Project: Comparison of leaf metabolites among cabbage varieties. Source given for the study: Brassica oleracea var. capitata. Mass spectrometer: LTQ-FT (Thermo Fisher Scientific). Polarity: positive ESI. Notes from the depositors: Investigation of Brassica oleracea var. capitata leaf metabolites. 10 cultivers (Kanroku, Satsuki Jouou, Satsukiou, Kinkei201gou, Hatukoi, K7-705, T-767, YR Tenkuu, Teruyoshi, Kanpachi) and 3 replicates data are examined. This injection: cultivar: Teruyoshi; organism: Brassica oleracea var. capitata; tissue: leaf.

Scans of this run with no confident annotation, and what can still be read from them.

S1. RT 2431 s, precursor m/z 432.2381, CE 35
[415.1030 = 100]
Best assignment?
Tentative composition C24H34NO6+. This scan alone may not settle the call. Much of the strong signal is not assigned to this ion.

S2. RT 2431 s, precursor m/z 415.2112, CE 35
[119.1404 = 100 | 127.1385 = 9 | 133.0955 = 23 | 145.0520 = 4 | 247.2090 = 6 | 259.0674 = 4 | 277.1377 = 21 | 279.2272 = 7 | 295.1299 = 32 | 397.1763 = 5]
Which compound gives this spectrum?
Tentative composition C24H31O6+. This ion alone may not settle the call. Much of the strong signal is not assigned to this ion.

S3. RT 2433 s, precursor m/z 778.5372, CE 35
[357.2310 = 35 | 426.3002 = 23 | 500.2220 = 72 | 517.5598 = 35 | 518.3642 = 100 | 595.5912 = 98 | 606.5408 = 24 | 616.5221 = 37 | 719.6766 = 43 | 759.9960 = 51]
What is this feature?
Tentatively the lipid PC 36:6 (C44H76NO8P, [M+H]+).

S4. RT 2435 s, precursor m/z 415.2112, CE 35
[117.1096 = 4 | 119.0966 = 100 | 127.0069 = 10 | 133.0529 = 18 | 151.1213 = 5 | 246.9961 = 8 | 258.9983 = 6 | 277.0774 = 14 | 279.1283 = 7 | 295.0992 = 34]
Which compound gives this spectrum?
Tentative composition C24H31O6+. This ion alone may not settle the call. Much of the strong signal is not assigned to this ion.

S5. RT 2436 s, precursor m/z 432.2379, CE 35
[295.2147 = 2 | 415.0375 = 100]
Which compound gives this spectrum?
Tentative composition C24H34NO6+. This scan alone may not settle the call. Much of the strong signal is not assigned to this ion.

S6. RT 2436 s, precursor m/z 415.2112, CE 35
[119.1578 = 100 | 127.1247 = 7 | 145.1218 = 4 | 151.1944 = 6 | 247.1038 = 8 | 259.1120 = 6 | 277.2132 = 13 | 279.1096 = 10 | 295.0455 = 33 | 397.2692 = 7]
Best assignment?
Tentative composition C24H31O6+. This ion alone may not settle the call. Much of the strong signal is not assigned to this ion.

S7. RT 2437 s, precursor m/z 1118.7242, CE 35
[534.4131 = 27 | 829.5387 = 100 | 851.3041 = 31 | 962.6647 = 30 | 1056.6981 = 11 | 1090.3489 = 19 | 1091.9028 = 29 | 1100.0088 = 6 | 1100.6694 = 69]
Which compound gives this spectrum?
Tentative composition C60H96N9O11+. This ion alone may not settle the call. Much of the strong signal is not assigned to this ion.

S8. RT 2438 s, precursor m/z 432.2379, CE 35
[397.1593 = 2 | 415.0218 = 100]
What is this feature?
Tentative composition C24H34NO6+. This scan alone may not settle the call. Much of the strong signal is not assigned to this ion.
